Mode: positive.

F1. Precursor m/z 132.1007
58.064	100	C3H8N+ (C3H6O2 lost)
77.036	19
59.073	12
105.067	10
56.050	7	C3H6N+ (C3H8O2 lost)
79.053	7	C6H7+ (2 H2O + NH3 lost)
78.032	6
78.048	5
60.080	4	C3H10N+ (C3H4O2 lost)
65.035	4
-> C6H14NO2+; most likely C6H13NO2 as [M+H]+. No structure assigned. Confidence 0.70. RT 120 s.
Ranked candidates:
Alanine betaine, CC(C(=O)[O-])[N+](C)(C)C as [M+H]+: 31%
(2-methoxy-2-oxoethyl)-trimethylazanium, COC(=O)C[N+](C)(C)C as [M]+: 7%
Beta-alanine betaine, C[N+](C)(C)CCC(=O)[O-] as [M+H]+: 4%
(3-hydroxy-2-oxopropyl)-trimethylazanium, C[N+](C)(C)CC(=O)CO as [M]+: 4%
other: 54%

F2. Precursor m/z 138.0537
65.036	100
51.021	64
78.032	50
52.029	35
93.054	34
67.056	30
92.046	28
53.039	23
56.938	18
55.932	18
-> Ion formula C7H8NO2+; adduct and structure open. This scan alone may not settle the call. Some main peaks are unassigned, so the spectrum may be mixed. RT 122 s.

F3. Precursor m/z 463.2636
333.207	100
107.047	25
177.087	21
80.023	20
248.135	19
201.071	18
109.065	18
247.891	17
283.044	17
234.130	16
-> No formula scored well. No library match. RT 123 s.

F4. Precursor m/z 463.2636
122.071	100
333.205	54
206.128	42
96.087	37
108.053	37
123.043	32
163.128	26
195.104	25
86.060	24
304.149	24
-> By mass alone: 86.060 C4H8NO+. No formula scored well. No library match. RT 124 s.

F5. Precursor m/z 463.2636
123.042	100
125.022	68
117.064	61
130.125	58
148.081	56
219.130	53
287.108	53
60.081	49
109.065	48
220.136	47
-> By mass alone: 60.081 C3H10N+. No formula scored well. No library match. RT 126 s.

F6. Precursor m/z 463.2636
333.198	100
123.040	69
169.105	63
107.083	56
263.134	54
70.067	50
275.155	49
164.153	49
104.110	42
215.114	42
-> No formula scored well. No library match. RT 128 s.

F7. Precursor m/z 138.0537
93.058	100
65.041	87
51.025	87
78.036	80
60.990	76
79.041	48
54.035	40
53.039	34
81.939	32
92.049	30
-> Ion formula C7H8NO2+; adduct and structure open. This scan alone may not settle the call. Some main peaks are unassigned, so the spectrum may be mixed. RT 128 s.

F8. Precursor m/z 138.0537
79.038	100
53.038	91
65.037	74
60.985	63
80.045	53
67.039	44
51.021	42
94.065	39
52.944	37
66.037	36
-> Ion formula C7H8NO2+; adduct and structure open. This scan alone may not settle the call. Some main peaks are unassigned, so the spectrum may be mixed. RT 130 s.

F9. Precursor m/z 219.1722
105.069	100	C8H9+ (C7H14O lost)
91.054	35	C7H7+ (C8H16O lost)
79.052	25
67.054	24	C5H7+ (C10H16O lost)
161.128	22
93.072	19
133.101	18	C10H13+ (C5H10O lost)
80.057	17
155.086	17
119.085	16	C9H11+ (C6H12O lost)
-> Tentative composition C15H23O+. Confidence 0.86. RT 131 s.
Ranked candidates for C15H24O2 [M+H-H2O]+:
3,5-Di-tert-butyl-4-hydroxybenzyl alcohol, CC(C)(C)c1cc(CO)cc(C(C)(C)C)c1O: 10%
other: 90%

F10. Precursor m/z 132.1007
58.065	100	C3H8N+ (C3H6O2 lost)
51.022	22	C4H3+ (C2H11NO2 lost)
91.056	15
53.038	11	C4H5+ (C2H9NO2 lost)
59.071	10
92.055	8
60.079	8
59.062	6
79.051	6
65.037	6	C5H5+ (CH9NO2 lost)
-> Ion formula C6H14NO2+; adduct and structure open. This scan alone may not settle the call. Confidence 0.98. RT 132 s.
Ranked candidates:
Alanine betaine, CC(C(=O)[O-])[N+](C)(C)C as [M+H]+: 26%
(2-methoxy-2-oxoethyl)-trimethylazanium, COC(=O)C[N+](C)(C)C as [M]+: 5%
Beta-alanine betaine, C[N+](C)(C)CCC(=O)[O-] as [M+H]+: 4%
(3-hydroxy-2-oxopropyl)-trimethylazanium, C[N+](C)(C)CC(=O)CO as [M]+: 3%
other: 62%

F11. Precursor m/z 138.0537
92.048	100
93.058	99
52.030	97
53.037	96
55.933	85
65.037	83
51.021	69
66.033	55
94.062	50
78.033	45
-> Ion formula C7H8NO2+; adduct and structure open. This scan alone may not settle the call. Some main peaks are unassigned, so the spectrum may be mixed. RT 133 s.

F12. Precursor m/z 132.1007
58.065	100	C3H8N+ (C3H6O2 lost)
77.037	15
59.072	12
91.051	6
-> Ion formula C6H14NO2+; adduct and structure open. This scan alone may not settle the call. Confidence 0.97. RT 133 s.
Ranked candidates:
Alanine betaine, CC(C(=O)[O-])[N+](C)(C)C as [M+H]+: 26%
(2-methoxy-2-oxoethyl)-trimethylazanium, COC(=O)C[N+](C)(C)C as [M]+: 5%
Beta-alanine betaine, C[N+](C)(C)CCC(=O)[O-] as [M+H]+: 4%
(3-hydroxy-2-oxopropyl)-trimethylazanium, C[N+](C)(C)CC(=O)CO as [M]+: 3%
other: 62%

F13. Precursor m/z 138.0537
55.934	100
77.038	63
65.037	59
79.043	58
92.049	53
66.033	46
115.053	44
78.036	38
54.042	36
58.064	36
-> Ion formula C7H8NO2+; adduct and structure open. Some main peaks are unassigned, so the spectrum may be mixed. RT 138 s.

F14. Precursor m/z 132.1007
58.064	100	C3H8N+ (C3H6O2 lost)
77.037	31
59.067	17
91.051	14
51.023	7	C4H3+ (C2H11NO2 lost)
81.030	7
65.037	5
-> Ion formula C6H14NO2+; adduct and structure open. This scan alone may not settle the call. Confidence 0.98. RT 139 s.
Ranked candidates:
(3-hydroxy-2-oxopropyl)-trimethylazanium, C[N+](C)(C)CC(=O)CO as [M]+: 4%
Alanine betaine, CC(C(=O)[O-])[N+](C)(C)C as [M]+: 4%
(2-methoxy-2-oxoethyl)-trimethylazanium, COC(=O)C[N+](C)(C)C as [M]+: 3%
other: 89%

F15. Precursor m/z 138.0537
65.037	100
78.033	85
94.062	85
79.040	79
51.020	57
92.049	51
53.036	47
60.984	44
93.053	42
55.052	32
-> Ion formula C7H8NO2+; adduct and structure open. This scan alone may not settle the call. Some main peaks are unassigned, so the spectrum may be mixed. RT 139 s.

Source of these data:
Study organism: Marine sponges, algae and tunicates
Study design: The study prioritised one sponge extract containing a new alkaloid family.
Method: UPLC-QTOF MS/MS, Agilent 6545
Material: marine sponge n-BuOH extract
Extract: n-BuOH partition of EtOH extract
Project: Marine Specimens Lab
